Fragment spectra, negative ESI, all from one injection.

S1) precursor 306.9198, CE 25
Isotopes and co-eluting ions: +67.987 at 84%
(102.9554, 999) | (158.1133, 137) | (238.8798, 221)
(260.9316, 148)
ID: Reads as inorganic or metal-containing ion. A better scan would help confirm this. (p = 0.78). RT = 21.8 min

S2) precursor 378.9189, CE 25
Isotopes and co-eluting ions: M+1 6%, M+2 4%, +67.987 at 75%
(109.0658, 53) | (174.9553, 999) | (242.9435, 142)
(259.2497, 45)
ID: Reads as inorganic or metal-containing ion. (p = 0.65). RT = 21.9 min

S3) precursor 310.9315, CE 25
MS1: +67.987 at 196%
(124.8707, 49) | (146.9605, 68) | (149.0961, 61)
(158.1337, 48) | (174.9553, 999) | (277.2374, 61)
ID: Reads as inorganic or metal-containing ion. (p = 0.80). RT = 21.9 min

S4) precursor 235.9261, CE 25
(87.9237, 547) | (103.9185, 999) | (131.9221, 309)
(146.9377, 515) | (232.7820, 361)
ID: Reads as inorganic or metal-containing ion. (p = 0.65). RT = 21.9 min

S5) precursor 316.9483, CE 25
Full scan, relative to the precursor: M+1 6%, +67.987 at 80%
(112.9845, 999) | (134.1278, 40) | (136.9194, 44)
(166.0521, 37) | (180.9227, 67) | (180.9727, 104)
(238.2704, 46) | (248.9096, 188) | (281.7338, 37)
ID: Reads as inorganic or metal-containing ion. (p = 0.80). RT = 21.9 min

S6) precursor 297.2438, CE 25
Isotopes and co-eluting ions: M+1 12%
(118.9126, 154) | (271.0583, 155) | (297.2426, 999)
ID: Tentative composition C18H33O3-. A better scan would help confirm this. RT = 21.9 min

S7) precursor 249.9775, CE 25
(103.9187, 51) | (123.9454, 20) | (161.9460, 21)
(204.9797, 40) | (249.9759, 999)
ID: Reads as inorganic or metal-containing ion. A better scan would help confirm this. (p = 0.78). RT = 21.8 min

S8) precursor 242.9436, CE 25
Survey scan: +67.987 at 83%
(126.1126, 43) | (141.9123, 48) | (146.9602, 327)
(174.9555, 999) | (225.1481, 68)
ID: Reads as inorganic or metal-containing ion. A better scan would help confirm this. (p = 0.78). RT = 21.9 min

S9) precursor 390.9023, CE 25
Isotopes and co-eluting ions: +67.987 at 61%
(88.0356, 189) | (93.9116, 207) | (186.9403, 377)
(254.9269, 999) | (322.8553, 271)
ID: Reads as inorganic or metal-containing ion. (p = 0.80). RT = 21.8 min

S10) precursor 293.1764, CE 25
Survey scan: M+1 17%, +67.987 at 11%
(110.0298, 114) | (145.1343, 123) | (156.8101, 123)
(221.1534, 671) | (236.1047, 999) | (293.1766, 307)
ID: Ion formula C17H25O4-; adduct and structure open. A better scan would help confirm this. RT = 21.9 min

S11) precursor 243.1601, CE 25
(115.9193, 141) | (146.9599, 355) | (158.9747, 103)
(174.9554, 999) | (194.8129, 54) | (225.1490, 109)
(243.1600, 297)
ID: Tentative composition C13H23O4-. Much of the strong signal is not assigned to this ion. The spectrum may be mixed. RT = 21.9 min

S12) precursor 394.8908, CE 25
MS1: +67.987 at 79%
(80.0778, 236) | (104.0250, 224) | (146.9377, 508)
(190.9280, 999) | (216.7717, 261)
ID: Reads as inorganic or metal-containing ion. (p = 0.65). RT = 21.8 min

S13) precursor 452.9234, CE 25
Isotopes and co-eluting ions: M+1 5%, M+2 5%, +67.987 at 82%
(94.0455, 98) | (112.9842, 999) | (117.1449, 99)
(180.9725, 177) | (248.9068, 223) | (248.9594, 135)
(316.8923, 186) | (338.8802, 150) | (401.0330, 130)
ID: Reads as inorganic or metal-containing ion. (p = 0.80). RT = 21.9 min

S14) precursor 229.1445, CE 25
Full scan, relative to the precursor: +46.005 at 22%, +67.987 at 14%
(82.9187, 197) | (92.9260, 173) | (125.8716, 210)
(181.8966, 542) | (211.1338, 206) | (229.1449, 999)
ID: Likely formula C12H22O4 ([M-H]-, ion C12H21O4-). RT = 21.8 min

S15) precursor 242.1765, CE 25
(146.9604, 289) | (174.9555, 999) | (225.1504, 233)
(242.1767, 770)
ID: Tentative composition C13H24NO3-. This spectrum alone may not be enough to confirm it. Much of the strong signal is not assigned to this ion. RT = 21.9 min

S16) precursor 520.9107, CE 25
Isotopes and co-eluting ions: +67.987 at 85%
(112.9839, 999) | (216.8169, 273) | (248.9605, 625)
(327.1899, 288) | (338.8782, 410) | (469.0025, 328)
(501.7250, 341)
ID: Reads as inorganic or metal-containing ion. (p = 0.65). RT = 21.9 min

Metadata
Source: Homo sapiens
Instrument: Thermo Q Exactive Orbitrap
Sample: blank injection
Sample: extract: methanol-chloroform lipid extraction; genotype: control shRNA (shNC); method: negative ion mode; strain: RCC4; medium: DMEM with 10% fetal bovine serum; material: renal cancer cells
Project: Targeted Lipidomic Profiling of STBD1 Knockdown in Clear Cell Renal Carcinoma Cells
